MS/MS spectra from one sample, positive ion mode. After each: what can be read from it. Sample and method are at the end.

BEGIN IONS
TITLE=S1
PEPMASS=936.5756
184.072 4 C5H15NO4P+
695.505 18
717.485 6 C42H70O7P+
727.559 29
751.566 84
836.525 17
854.570 17 C50H81NO8P+
858.503 26 C51H73NO8P+
872.581 13
876.476 4
878.570 20 C52H81NO8P+
894.576 21 C53H83O9P+•
912.575 28
936.578 100 C54H83NO10P+ (precursor)
END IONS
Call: Tentatively the lipid PS 48:12 (C54H82NO10P, [M+H]+). Confidence 0.69. tR 5.7 min.

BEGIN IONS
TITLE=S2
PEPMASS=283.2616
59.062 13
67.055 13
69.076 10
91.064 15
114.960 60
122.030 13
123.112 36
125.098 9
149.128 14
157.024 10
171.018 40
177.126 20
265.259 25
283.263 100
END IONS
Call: No annotation. tR 2.3 min.

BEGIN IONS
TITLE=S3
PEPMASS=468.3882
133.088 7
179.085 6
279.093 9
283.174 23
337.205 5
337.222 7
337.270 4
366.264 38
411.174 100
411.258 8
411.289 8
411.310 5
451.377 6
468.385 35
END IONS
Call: Tentative composition C24H54NO7+. This scan alone may not settle the call. tR 2.4 min.

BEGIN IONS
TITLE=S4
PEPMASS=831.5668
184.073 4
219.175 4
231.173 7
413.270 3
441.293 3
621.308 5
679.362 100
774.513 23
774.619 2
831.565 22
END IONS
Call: Tentative composition C47H80N2O8P+. Some main peaks are unassigned, so the spectrum may be mixed. tR 4.5 min.

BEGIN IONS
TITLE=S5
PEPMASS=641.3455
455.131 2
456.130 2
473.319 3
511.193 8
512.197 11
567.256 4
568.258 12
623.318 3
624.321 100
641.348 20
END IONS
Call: Ranked ion formulas (unconfirmed): C39H46N4NaO3+ (79% of fragment height). tR 4.6 min.

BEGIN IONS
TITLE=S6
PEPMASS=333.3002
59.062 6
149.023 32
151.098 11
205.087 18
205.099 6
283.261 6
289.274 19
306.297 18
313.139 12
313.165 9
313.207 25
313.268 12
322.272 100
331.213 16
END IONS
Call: Ion formula C19H41O4+; adduct and structure open. This ion alone may not settle the call. Some main peaks are unassigned, so the spectrum may be mixed. tR 2.3 min.

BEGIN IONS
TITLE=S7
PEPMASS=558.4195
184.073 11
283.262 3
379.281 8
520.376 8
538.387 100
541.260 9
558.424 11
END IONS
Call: Ranked ion formulas (unconfirmed): C34H56NO5+ (74% of fragment height). tR 2.8 min.

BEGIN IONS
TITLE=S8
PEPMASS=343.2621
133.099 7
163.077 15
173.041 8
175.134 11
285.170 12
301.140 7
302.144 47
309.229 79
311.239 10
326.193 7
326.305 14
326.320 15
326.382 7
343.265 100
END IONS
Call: Unknown. tR 3.8 min.

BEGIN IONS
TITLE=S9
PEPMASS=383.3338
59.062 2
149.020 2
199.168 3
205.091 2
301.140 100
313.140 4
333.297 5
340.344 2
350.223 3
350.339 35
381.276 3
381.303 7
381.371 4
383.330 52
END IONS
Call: Tentative composition C27H43O+. May be an in-source fragment. Some main peaks are unassigned, so the spectrum may be mixed. tR 5.0 min.

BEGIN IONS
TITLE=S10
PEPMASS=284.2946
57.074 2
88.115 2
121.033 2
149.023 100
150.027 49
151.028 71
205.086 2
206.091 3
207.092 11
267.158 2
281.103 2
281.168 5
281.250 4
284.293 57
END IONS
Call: Tentative composition C18H38NO+. Some main peaks are unassigned, so the spectrum may be mixed. tR 3.4 min.

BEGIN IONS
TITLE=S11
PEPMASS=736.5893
125.000 5 C2H6O4P+
184.074 100 C5H15NO4P+
699.584 2
717.594 11
END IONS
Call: Tentatively the lipid PC O-32:0;O (C40H82NO8P, [M+H]+). Confidence 0.81. tR 6.1 min.

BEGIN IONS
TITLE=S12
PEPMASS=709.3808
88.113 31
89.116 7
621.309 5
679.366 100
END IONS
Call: Losses from the precursor: CH2O to 679.366. Fragments with one fitting formula: 88.113 C5H14N+. tR 4.7 min.

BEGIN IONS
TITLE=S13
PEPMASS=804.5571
184.072 20 C5H15NO4P+
313.273 4 C19H37O3+
599.504 49 C39H67O4+
647.497 1
730.543 1
754.539 7 C42H77NO8P+
771.514 5
788.543 8
804.554 100 C46H79NO8P+ (precursor)
END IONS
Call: C46H79NO8P+; most likely C46H78NO8P as [M+H]+. No structure assigned. Confidence 0.78. tR 5.4 min.

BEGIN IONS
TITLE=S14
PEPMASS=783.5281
86.097 2
125.000 5 C2H6O4P+
184.073 100 C5H15NO4P+
184.961 3
185.075 34
496.339 2
497.340 3
623.504 3
651.539 2
772.528 2
780.553 6
781.077 13
END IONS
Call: Probably PC 34:6;O, C42H72NO9P, as [M+NH4]+. Confidence 0.73. tR 6.2 min.

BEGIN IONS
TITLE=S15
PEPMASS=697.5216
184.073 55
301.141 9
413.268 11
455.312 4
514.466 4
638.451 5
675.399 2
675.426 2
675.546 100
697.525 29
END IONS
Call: Tentative composition C37H75N2NaO6P+. This ion alone may not settle the call. Some main peaks are unassigned, so the spectrum may be mixed. tR 5.1 min.

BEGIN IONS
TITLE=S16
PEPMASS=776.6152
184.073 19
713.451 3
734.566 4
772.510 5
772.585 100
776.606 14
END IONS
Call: Tentative composition C43H87NO8P+. Some main peaks are unassigned, so the spectrum may be mixed. tR 6.4 min.

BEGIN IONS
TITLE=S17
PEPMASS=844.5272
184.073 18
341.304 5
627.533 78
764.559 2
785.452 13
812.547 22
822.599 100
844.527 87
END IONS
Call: Tentative composition C46H80KNO8P+. This ion alone may not settle the call. tR 6.0 min.

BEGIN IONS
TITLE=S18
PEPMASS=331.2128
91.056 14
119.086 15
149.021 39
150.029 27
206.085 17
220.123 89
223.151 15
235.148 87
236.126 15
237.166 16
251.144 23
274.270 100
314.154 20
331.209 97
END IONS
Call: Fragments with one fitting formula: 150.029 C6H4N3O2+, 119.086 C9H11+. tR 2.3 min.

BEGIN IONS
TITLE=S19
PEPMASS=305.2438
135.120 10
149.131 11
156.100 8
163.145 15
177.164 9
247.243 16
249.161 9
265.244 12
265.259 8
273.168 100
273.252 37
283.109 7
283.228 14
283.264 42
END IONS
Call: Tentative composition C18H34NaO2+. This ion alone may not settle the call. Some main peaks are unassigned, so the spectrum may be mixed. tR 3.0 min.

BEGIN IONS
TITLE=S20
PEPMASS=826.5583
184.073 5
341.306 7 C21H41O3+
627.536 100 C41H71O4+
631.553 4
651.538 3
673.520 4
674.523 9
675.526 67 C36H77NaO7P+
758.572 20
799.550 7 C42H81NaO10P+
812.549 6
816.553 80
826.562 11 C43H82NNaO10P+ (precursor)
END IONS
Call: Tentative composition C43H82NNaO10P+. This ion alone may not settle the call. Confidence 0.87. tR 6.1 min.

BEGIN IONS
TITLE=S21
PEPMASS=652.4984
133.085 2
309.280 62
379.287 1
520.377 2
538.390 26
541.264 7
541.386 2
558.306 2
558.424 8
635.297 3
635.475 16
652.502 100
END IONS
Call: Ranked ion formulas (unconfirmed): C41H66NO5+ (67% of fragment height). tR 2.8 min.

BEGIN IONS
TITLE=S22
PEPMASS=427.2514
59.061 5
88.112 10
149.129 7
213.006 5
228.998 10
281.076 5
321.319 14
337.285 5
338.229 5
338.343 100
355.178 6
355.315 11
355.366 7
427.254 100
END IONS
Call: Fragments with one fitting formula: 88.112 C5H14N+, 59.061 C2H7N2+. tR 4.6 min.

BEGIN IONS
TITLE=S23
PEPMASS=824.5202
149.022 21 C8H5O3+
184.073 32
279.161 14
391.287 100
599.512 9
605.319 14
622.316 16
643.478 47
695.521 12
702.464 10
702.542 83 C44H73NNaO4+
784.498 68
784.593 13
798.559 52
END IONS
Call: Probably PC 38:8, C46H76NO8P, as [M+Na]+. This ion alone may not settle the call. Confidence 0.81. tR 5.1 min.

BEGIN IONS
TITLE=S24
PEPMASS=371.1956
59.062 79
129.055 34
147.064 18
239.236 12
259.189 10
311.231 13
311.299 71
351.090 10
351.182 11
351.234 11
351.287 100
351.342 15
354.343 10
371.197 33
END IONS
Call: Fragments with one fitting formula: 129.055 C6H9O3+. tR 3.9 min.

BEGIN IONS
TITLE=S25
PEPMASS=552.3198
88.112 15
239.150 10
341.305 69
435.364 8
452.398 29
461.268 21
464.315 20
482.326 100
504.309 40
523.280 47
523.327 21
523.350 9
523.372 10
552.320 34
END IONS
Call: Fragments with one fitting formula: 88.112 C5H14N+. Ranked ion formulas (unconfirmed): C29H46NO9+ (60% of fragment height). tR 2.5 min.

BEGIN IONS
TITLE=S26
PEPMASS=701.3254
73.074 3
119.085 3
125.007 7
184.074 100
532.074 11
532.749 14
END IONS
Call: Ranked ion formulas (unconfirmed): C30H53O18+ (59% of fragment height). tR 5.8 min.

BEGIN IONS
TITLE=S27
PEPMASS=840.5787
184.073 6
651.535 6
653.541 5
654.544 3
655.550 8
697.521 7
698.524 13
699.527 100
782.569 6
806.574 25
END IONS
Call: Tentative composition C46H83NO10P+. This scan alone may not settle the call. tR 5.9 min.

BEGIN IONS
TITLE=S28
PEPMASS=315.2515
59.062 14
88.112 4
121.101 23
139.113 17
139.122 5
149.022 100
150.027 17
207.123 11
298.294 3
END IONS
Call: Fragments with one fitting formula: 139.122 C8H15N2+. tR 2.4 min.

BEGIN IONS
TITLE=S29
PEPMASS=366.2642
88.113 100
149.023 33 C8H5O3+
340.359 23
366.267 6 C21H36NO4+ (precursor)
END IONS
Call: Tentative composition C21H36NO4+. Confidence 0.62. tR 5.4 min.

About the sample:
Source: Mus musculus
Method: QTOF positive mode
Time: 1 year old
Sex: male
Material: retinal tissue
Dataset: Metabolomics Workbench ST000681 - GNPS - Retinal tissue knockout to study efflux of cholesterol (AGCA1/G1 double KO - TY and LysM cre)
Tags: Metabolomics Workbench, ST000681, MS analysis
